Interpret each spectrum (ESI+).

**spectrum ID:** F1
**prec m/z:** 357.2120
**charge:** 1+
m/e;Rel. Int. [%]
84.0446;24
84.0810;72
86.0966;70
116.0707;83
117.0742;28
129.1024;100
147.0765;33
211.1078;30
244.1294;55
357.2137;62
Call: Assigned ions: 129.1024 C6H13N2O+, 116.0707 C5H10NO2+, 84.0810 C5H10N+. Likely formula C16H28N4O5 ([M+H]+, ion C16H29N4O5+). (p = 0.71). Elutes at 0.7 min.

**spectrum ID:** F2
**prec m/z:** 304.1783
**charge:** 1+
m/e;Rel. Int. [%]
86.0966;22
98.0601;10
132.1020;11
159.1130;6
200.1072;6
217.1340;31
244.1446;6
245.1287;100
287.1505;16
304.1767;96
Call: Losses from the precursor: NH3 to 287.1505. Main product ions: 287.1505 C15H19N4O2+, 245.1287 C14H17N2O2+, 217.1340 C13H17N2O+, 86.0966 C5H12N+. [M+H]+ of C15H21N5O2; probably N=C(N)NCCCC1NC(=O)C(Cc2ccccc2)NC1=O or a near isomer. Class: Carboxylic acids and derivatives. (p = 0.72). Elutes at 0.9 min.
Structure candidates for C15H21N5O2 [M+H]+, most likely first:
  N=C(N)NCCCC1NC(=O)C(Cc2ccccc2)NC1=O (0.72)
  something else (0.28)

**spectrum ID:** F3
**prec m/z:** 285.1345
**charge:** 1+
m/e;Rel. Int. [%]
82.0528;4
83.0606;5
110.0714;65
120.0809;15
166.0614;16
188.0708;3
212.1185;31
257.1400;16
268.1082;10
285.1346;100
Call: Losses from the precursor: NH3 to 268.1082, CO to 257.1400. [M+H]+ of C15H16N4O2; probably CYCLO(-HIS-PHE), O=C1NC(Cc2cnc[nH]2)C(=O)NC1Cc1ccccc1 or a near isomer. Class: Carboxylic acids and derivatives. (p = 0.71). Elutes at 0.9 min.
Structure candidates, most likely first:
  CYCLO(-HIS-PHE), O=C1NC(Cc2cnc[nH]2)C(=O)NC1Cc1ccccc1 as [M+H]+ (0.71)
  Phe-his, NC(Cc1ccccc1)C(=O)NC(Cc1cnc[nH]1)C(=O)O as [M+H-H2O]+ (0.09)
  something else (0.20)

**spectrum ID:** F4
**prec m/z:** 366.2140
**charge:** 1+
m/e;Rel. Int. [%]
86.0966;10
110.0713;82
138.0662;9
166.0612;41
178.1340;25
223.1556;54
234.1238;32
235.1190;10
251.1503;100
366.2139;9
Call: Fragment formulas: 251.1503 C12H19N4O2+, 223.1556 C11H19N4O+, 110.0713 C5H8N3+. Tentatively CC(C)CC(N)C(=O)NC(Cc1cnc[nH]1)C(=O)N1CCCC1C(=O)O or a related isomer (C17H27N5O4, [M+H]+). (p = 0.53). Elutes at 0.6 min.
Structure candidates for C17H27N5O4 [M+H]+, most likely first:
  CC(C)CC(N)C(=O)NC(Cc1cnc[nH]1)C(=O)N1CCCC1C(=O)O (0.39)
  CCC(C)C(N)C(=O)NC(Cc1cnc[nH]1)C(=O)N1CCCC1C(=O)O (0.17)
  something else (0.44)

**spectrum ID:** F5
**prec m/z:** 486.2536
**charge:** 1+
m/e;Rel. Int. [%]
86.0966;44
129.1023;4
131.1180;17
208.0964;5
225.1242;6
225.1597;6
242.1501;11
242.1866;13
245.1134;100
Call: By mass alone: 131.1180 C6H15N2O+, 86.0966 C5H12N+. Elutes at 0.6 min.

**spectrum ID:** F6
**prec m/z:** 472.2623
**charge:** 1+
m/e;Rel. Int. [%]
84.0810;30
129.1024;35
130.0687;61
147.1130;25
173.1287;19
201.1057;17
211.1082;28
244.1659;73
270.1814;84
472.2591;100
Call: By mass alone: 173.1287 C8H17N2O2+, 147.1130 C6H15N2O2+, 129.1024 C6H13N2O+, 84.0810 C5H10N+. Elutes at 0.8 min.

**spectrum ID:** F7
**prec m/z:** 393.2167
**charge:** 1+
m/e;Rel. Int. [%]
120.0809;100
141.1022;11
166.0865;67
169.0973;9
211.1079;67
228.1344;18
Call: By mass alone: 169.0973 C8H13N2O2+, 166.0865 C9H12NO2+, 141.1022 C7H13N2O+, 120.0809 C8H10N+. Ranked ion formulas (unconfirmed): C16H33N4O5S+ (score 0.40, explains 100%). Elutes at 0.7 min.

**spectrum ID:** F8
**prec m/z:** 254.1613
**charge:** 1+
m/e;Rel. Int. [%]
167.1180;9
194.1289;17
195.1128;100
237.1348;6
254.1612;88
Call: Main product ions: 237.1348 C11H17N4O2+, 195.1128 C10H15N2O2+, 194.1289 C10H16N3O+, 167.1180 C9H15N2O+. Tentatively Verpacamide A, NC(N)=NCCCC1NC(=O)C2CCCN2C1=O or a related isomer (C11H19N5O2, [M+H]+). Class: Carboxylic acids and derivatives. (p = 0.60). Elutes at 0.6 min.
Structure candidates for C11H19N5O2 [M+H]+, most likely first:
  Verpacamide A, NC(N)=NCCCC1NC(=O)C2CCCN2C1=O (0.60)
  something else (0.40)

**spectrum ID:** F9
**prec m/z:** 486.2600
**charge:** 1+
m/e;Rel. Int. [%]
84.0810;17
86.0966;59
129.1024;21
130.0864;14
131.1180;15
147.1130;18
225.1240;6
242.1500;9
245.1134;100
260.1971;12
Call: By mass alone: 147.1130 C6H15N2O2+, 131.1180 C6H15N2O+, 130.0864 C6H12NO2+, 129.1024 C6H13N2O+, 86.0966 C5H12N+, 84.0810 C5H10N+. Ranked ion formulas (unconfirmed): C26H36N3O6+ (score 0.37, explains 94%). Elutes at 0.7 min.

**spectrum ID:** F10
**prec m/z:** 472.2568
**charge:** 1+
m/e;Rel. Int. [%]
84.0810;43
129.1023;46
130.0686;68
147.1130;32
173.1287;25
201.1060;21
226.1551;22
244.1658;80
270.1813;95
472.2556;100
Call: By mass alone: 173.1287 C8H17N2O2+, 147.1130 C6H15N2O2+, 129.1023 C6H13N2O+, 84.0810 C5H10N+. Elutes at 0.6 min.

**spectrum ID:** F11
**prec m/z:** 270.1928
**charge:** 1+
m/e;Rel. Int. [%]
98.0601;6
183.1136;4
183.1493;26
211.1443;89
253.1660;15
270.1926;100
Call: Losses from the precursor: NH3 to 253.1660. Fragment formulas: 253.1660 C12H21N4O2+, 211.1443 C11H19N2O2+, 183.1493 C10H19N2O+, 183.1136 C9H15N2O2+, 98.0601 C5H8NO+. Tentatively cyclo(L-Leu-Arg), CC(C)CC1NC(=O)C(CCCNC(=N)N)NC1=O or a related isomer (C12H23N5O2, [M+H]+). Class: Carboxylic acids and derivatives. (p = 0.51). Elutes at 0.9 min.
Structure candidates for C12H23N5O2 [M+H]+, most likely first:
  cyclo(L-Leu-Arg), CC(C)CC1NC(=O)C(CCCNC(=N)N)NC1=O (0.42)
  CCC(C)C1NC(=O)C(CCCNC(=N)N)NC1=O (in silico) (0.08)
  something else (0.50)

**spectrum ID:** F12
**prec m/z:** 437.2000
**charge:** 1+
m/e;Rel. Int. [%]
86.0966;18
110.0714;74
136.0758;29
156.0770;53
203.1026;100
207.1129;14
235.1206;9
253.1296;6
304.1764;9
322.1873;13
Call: By mass alone: 156.0770 C6H10N3O2+, 136.0758 C8H10NO+, 110.0714 C5H8N3+, 86.0966 C5H12N+. Elutes at 0.6 min.

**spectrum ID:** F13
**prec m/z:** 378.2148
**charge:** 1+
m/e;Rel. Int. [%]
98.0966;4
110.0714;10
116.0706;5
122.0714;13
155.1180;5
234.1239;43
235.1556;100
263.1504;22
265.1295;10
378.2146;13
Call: Peaks explained: 263.1504 C13H19N4O2+, 235.1556 C12H19N4O+, 234.1239 C12H16N3O2+, 122.0714 C6H8N3+. Best ion formula, uncertain: C18H28N5O4+. (p = 0.51). Elutes at 0.7 min.

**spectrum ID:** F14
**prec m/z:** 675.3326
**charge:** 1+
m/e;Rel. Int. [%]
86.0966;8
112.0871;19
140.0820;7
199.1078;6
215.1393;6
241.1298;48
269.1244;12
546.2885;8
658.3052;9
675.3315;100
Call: Losses from the precursor: NH3 to 658.3052, C5H7NO3 to 546.2885. Peaks explained: 269.1244 C11H17N4O4+, 241.1298 C10H17N4O3+, 112.0871 C5H10N3+. Likely formula C27H46N8O12 ([M+H]+, ion C27H47N8O12+). Class: Polypeptides. (p = 0.85). Elutes at 0.6 min.
Structure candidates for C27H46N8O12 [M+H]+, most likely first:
  CCC(C)C(NC(=O)C(CCC(=O)O)NC(=O)C(N)CCCNC(=N)N)C(=O)NC(CCC(=O)O)C(=O)NC(CCC(=O)O)C(=O)O (in silico) (0.09)
  CC(C)CC(NC(=O)C(CCC(=O)O)NC(=O)C(N)CCCN=C(N)N)C(=O)NC(CCC(=O)O)C(=O)NC(CCC(=O)O)C(=O)O (0.08)
  something else (0.83)

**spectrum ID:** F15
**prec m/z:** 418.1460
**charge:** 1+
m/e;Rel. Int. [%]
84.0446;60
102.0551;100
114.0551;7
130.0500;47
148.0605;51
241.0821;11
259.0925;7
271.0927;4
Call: Fragments: 148.0605 C5H10NO4+, 102.0551 C4H8NO2+, 84.0446 C4H6NO+. Likely formula C16H23N3O10 ([M+H]+, ion C16H24N3O10+). (p = 0.80). Elutes at 0.7 min.

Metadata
Source: Bacillus cereus
MS platform: Q Exactive
Preparation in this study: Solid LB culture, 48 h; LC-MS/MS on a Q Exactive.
This injection: genotype: cesD mutant; time: 48 h; strain: AH187; medium: LB agar
Study: Baccereus
Keywords: Bacillus cereus mutants
